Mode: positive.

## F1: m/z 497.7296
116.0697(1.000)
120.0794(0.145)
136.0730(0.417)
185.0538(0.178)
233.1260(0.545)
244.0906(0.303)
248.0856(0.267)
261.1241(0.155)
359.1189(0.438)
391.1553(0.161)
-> Low-mass fragments fit 116.0697 C5H10NO2+. No confident formula. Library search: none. It comes off at 399 s.

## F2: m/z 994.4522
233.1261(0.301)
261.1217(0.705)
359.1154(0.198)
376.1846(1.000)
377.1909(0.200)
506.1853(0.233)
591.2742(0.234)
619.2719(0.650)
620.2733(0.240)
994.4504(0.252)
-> Ion formula probably C47H64N9O15+. It comes off at 400 s.
Peak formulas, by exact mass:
994.4504: precursor
261.1217: C14H17N2O3+

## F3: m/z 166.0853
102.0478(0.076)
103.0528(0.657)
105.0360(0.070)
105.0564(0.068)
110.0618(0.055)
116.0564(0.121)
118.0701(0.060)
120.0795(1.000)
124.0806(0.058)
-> [M+H]+ of C9H11NO2, probably Phenylalanine, NC(Cc1ccccc1)C(=O)O. Class: Carboxylic acids and derivatives. This scan alone may not settle the call. It comes off at 400 s.
Peak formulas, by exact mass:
120.0795: C8H10N+ phenylalanine immonium
Candidates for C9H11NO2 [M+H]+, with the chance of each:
Phenylalanine, NC(Cc1ccccc1)C(=O)O (0.85)
something else (0.15)

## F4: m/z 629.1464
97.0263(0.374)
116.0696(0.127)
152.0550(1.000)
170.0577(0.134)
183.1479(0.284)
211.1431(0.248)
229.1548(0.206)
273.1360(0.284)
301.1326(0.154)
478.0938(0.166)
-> Ion formula probably C20H26N10O12P+. Class: Purine nucleotides. It comes off at 403 s.
Peak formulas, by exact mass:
229.1548: C11H21N2O3+
152.0550: C4H10NO5+
116.0696: C5H10NO2+
Candidates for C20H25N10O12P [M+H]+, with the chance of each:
Nc1nc2c(ncn2C2OC(COP(=O)(O)OC3C(CO)OC(n4cnc5c(=O)[nH]c(N)nc54)C3O)C(O)C2O)c(=O)[nH]1 (0.38)
Nc1nc2c(ncn2C2OC(COP(=O)(O)OC3C(O)C(CO)OC3n3cnc4c(=O)[nH]c(N)nc43)C(O)C2O)c(=O)[nH]1 (0.06)
Nc1nc2c(ncn2C2OC(COP(=O)(O)OCC3OC(n4cnc5c(=O)[nH]c(N)nc54)C(O)C3O)C(O)C2O)c(=O)[nH]1 (0.03)
something else (0.53)

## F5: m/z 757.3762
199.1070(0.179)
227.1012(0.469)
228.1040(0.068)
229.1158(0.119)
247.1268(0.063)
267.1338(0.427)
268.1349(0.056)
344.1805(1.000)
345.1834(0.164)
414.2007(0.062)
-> Ion formula probably C37H53N6O11+. It comes off at 408 s.
Peak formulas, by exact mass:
414.2007: C22H28N3O5+
344.1805: C15H26N3O6+
229.1158: C8H15N5O3+•
227.1012: C10H15N2O4+
199.1070: C9H15N2O3+

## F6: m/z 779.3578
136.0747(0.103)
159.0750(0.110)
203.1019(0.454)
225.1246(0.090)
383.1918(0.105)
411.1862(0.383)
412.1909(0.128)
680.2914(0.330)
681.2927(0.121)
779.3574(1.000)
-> Ion formula probably C37H52N6NaO11+. Another ion of the same compound would help confirm this. It comes off at 408 s.
Peak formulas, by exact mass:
779.3574: precursor
225.1246: C14H18NaO+
159.0750: C6H11N2O3+
136.0747: C8H10NO+

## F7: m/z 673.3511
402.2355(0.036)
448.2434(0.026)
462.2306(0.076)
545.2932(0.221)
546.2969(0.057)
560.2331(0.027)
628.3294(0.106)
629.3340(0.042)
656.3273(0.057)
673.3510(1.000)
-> Likely formula C31H50N6O9 ([M+Na]+, ion C31H50N6NaO9+). It comes off at 411 s.
Peak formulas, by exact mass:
673.3510: precursor
656.3273: C31H47N5NaO9+
628.3294: C30H47N5NaO8+
560.2331: C24H35N5NaO9+

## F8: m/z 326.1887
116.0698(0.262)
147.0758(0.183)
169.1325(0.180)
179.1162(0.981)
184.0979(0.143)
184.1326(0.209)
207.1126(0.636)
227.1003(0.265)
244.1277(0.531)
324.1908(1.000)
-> Low-mass fragments fit 116.0698 C5H10NO2+. No confident formula. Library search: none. It comes off at 412 s.

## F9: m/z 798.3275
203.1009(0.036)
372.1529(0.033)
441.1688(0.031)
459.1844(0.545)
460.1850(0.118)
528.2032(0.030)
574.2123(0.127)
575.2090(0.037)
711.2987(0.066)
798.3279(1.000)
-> Likely formula C35H49N7O13 ([M+Na]+, ion C35H49N7NaO13+). Class: Polypeptides. Another ion of the same compound would help confirm this. It comes off at 414 s.
Peak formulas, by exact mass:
798.3279: precursor
711.2987: C34H43N6O11+

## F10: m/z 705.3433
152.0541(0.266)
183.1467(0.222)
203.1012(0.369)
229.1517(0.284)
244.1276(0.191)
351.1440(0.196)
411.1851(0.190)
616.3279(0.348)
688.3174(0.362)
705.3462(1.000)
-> Mass differences fit NH3 to 688.3174. No confident formula. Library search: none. It comes off at 416 s.

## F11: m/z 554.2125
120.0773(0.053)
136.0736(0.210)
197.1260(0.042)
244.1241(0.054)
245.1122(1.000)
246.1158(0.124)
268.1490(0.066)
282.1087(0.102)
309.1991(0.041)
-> Ion formula probably C28H32N3O9+. This scan alone may not settle the call. It comes off at 421 s.
Peak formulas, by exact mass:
268.1490: C9H22N3O6+
245.1122: C10H17N2O5+
120.0773: C3H10N3O2+

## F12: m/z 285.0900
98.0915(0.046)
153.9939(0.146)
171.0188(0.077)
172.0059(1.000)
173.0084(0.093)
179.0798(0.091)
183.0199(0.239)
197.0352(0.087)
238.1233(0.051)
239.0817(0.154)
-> Likely formula C12H16N2O4S ([M+H]+, ion C12H17N2O4S+). Class: Carboxylic acids and derivatives. This scan alone may not settle the call. It comes off at 424 s.
Peak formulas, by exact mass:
179.0798: C9H11N2O2+
172.0059: C6H6NO3S+
Candidates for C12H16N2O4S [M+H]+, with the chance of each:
CC(=O)c1nc(C(=O)NC(CC(C)C)C(=O)O)cs1 (in silico) (0.19)
something else (0.81)

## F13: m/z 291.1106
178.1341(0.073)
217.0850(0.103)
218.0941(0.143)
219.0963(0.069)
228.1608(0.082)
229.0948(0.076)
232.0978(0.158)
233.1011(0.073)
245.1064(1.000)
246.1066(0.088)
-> Likely formula C18H14N2O2 ([M+H]+, ion C18H15N2O2+). This scan alone may not settle the call. It comes off at 425 s.
Peak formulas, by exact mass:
245.1064: C17H13N2+
232.0978: C16H12N2+•

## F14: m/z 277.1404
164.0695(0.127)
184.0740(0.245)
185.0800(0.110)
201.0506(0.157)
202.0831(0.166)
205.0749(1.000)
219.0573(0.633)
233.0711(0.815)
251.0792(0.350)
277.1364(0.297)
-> Ion formula C14H22NaO4+; adduct and structure open. Another ion of the same compound would help confirm this. Much of the strong signal is not assigned to this ion. It comes off at 428 s.

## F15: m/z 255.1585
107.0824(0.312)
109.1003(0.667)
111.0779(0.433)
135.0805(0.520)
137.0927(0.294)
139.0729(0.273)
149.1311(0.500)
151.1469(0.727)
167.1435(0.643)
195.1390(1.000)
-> Mass differences fit C6H10O4 to 109.1003. Low-mass fragments fit 167.1435 C11H19O+, 151.1469 C11H19+, 135.0805 C9H11O+, 109.1003 C8H13+. No confident formula. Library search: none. It comes off at 428 s.

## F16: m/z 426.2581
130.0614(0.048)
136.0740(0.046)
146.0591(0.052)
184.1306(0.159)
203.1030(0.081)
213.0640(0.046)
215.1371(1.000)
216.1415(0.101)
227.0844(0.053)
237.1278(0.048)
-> Ion formula probably C21H36N3O6+. This scan alone may not settle the call. It comes off at 434 s.
Peak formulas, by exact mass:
227.0844: C18H11+
215.1371: C10H19N2O3+
213.0640: C12H9N2O2+
203.1030: C8H15N2O4+
146.0591: C9H8NO+
130.0614: C4H8N3O2+

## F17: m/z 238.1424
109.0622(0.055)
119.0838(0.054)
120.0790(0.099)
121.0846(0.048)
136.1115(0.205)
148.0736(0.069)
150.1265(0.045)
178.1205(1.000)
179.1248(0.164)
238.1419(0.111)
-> Ion formula C13H20NO3+; adduct and structure open. This scan alone may not settle the call. Much of the strong signal is not assigned to this ion. It comes off at 434 s.

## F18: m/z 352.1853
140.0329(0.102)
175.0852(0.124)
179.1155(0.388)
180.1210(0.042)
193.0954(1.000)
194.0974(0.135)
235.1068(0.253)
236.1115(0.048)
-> Ion formula probably C17H26N3O5+. It comes off at 442 s.
Peak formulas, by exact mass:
235.1068: C12H15N2O3+
193.0954: C10H13N2O2+
175.0852: C10H11N2O+
140.0329: C6H6NO3+

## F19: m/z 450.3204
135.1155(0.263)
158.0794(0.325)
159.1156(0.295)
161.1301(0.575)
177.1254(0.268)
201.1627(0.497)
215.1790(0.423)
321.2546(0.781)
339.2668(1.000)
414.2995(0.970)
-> Likely Glycoursodeoxycholic acid, CC(CCC(=O)NCC(=O)O)C1CCC2C3C(O)CC4CC(O)CCC4(C)C3CCC12C or a close isomer (C26H43NO5, [M+H]+). Class: Steroids and steroid derivatives. This scan alone may not settle the call. It comes off at 443 s.
Peak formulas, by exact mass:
414.2995: C26H40NO3+
339.2668: C24H35O+
321.2546: C24H33+
215.1790: C16H23+
201.1627: C15H21+
159.1156: C12H15+
135.1155: C10H15+
Candidates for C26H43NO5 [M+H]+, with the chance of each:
Glycohyodeoxycholic acid, CC(CCC(=O)NCC(=O)O)C1CCC2C3CC(O)C4CC(O)CCC4(C)C3CCC12C (0.09)
Glycoursodeoxycholic acid, CC(CCC(=O)NCC(=O)O)C1CCC2C3C(O)CC4CC(O)CCC4(C)C3CCC12C (0.05)
glycodeoxycholic acid, CC(CCC(=O)NCC(=O)O)C1CCC2C3CCC4CC(O)CCC4(C)C3CC(O)C12C (0.03)
something else (0.83)

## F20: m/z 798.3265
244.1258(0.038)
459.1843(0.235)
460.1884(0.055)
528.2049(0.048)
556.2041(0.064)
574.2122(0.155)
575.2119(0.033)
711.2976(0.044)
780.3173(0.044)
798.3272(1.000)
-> Likely formula C35H49N7O13 ([M+Na]+, ion C35H49N7NaO13+). Class: Polypeptides. Another ion of the same compound would help confirm this. It comes off at 447 s.
Peak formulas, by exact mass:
798.3272: precursor
780.3173: C35H47N7NaO12+

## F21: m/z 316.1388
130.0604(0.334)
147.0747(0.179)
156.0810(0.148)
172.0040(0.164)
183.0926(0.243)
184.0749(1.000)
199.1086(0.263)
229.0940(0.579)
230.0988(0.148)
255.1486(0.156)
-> Low-mass fragments fit 156.0810 C11H10N+. No confident formula. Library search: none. It comes off at 454 s.

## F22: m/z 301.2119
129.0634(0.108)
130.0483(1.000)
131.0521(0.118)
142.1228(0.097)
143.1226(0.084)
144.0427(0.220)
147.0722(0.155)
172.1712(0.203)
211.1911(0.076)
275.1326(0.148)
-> Ion formula C15H29N2O4+; adduct and structure open. This scan alone may not settle the call. Much of the strong signal is not assigned to this ion. It comes off at 460 s.

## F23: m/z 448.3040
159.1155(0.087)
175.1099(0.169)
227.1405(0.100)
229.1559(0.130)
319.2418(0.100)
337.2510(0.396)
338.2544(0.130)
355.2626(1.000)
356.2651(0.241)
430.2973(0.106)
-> Ion formula probably C26H42NO5+. Another ion of the same compound would help confirm this. It comes off at 461 s.
Peak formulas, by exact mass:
355.2626: C24H35O2+
337.2510: C24H33O+
319.2418: C24H31+
159.1155: C12H15+

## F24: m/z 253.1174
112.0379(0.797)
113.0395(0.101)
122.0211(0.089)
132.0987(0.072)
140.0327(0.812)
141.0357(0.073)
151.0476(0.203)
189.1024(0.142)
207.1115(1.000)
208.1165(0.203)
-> Mass differences fit CH2O2 to 207.1115, CH2O2 + H2O to 189.1024. No confident formula. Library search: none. It comes off at 472 s.

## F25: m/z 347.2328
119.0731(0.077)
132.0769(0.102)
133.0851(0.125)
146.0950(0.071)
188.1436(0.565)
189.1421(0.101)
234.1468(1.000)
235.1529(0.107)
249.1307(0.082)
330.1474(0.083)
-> Likely formula C20H30N2O3 ([M+H]+, ion C20H31N2O3+). Class: Carboxylic acids and derivatives. It comes off at 475 s.
Peak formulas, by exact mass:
234.1468: C14H20NO2+
188.1436: C13H18N+
146.0950: C10H12N+
Candidates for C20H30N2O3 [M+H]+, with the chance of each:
CC(C)CC(NC(Cc1ccccc1)C(=O)N1CCCCC1)C(=O)O (in silico) (0.11)
something else (0.89)

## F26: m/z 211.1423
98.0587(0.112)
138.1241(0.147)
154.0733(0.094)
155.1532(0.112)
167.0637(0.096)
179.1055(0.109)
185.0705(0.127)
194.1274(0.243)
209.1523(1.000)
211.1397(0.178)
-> Ion formula probably C11H19N2O2+. This spectrum alone may not be enough to confirm it. Much of the strong signal is not assigned to this ion. It comes off at 478 s.

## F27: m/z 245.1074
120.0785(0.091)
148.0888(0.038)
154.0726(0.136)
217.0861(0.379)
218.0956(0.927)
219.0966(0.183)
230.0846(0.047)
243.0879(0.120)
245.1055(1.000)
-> Ion formula probably C17H13N2+. This scan alone may not settle the call. It comes off at 479 s.
Peak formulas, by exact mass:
245.1055: precursor
218.0956: C16H12N+

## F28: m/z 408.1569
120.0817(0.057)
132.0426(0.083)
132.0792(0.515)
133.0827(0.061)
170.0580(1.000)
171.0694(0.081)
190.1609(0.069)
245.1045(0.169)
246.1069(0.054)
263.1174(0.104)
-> Ion formula probably C22H22N3O5+. This scan alone may not settle the call. It comes off at 486 s.

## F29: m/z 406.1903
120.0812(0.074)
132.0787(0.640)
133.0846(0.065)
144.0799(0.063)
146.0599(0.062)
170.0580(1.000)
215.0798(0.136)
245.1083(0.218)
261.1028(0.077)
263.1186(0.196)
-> Low-mass fragments fit 144.0799 C10H10N+, 120.0812 C8H10N+. No confident formula. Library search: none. It comes off at 488 s.

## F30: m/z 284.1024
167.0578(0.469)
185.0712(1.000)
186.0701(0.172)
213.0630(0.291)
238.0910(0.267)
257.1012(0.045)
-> Likely formula C15H13N3O3 ([M+H]+, ion C15H14N3O3+). This scan alone may not settle the call. It comes off at 488 s.
Peak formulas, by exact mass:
185.0712: C11H9N2O+
167.0578: C8H9NO3+•
Candidates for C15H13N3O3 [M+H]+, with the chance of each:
2-(9H-pyrido[3,4-b]indole-3-carbonylamino)propanoic acid, CC(NC(=O)c1cc2c(cn1)[nH]c1ccccc12)C(=O)O (0.26)
CC(NC(=O)c1nccc2c1[nH]c1ccccc12)C(=O)O (in silico) (0.13)
something else (0.61)

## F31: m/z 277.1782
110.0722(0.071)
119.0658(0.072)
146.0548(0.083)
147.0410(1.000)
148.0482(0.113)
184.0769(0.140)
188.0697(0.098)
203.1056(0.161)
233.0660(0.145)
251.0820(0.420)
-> Ion formula probably C17H25O3+. This scan alone may not settle the call. Much of the strong signal is not assigned to this ion. It comes off at 488 s.

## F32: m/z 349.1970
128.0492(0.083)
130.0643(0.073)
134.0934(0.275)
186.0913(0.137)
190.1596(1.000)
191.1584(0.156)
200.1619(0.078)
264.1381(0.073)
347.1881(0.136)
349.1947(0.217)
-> Low-mass fragments fit 130.0643 C9H8N+, 128.0492 C9H6N+. No confident formula. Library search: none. It comes off at 494 s.

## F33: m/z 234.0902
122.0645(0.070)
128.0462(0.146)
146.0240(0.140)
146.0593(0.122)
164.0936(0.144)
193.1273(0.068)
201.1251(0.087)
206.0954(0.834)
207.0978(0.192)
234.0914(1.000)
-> Ion formula probably C16H12NO+. This spectrum alone may not be enough to confirm it. It comes off at 502 s.
Peak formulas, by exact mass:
234.0914: precursor
206.0954: C15H12N+
146.0593: C9H8NO+

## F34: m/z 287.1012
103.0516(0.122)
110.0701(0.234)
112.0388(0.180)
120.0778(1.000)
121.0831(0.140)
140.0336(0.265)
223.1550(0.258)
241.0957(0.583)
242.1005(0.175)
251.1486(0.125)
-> Mass differences fit CH2O2 to 241.0957. Low-mass fragments fit 140.0336 C6H6NO3+, 112.0388 C5H6NO2+, 110.0701 C5H8N3+. Commonly read as 110.0701 (histidine immonium), though other structures fit. No confident formula. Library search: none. It comes off at 507 s.

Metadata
Species: Staphylococcus aureus
Mass spectrometer: maXis
Sample: method: C18 reversed phase, ESI positive, maXis Q-TOF; treatment: monoculture; strain: JE2; material: culture supernatant XAD16 extract; setting: anaerobic culture; medium: BHI liquid medium
Data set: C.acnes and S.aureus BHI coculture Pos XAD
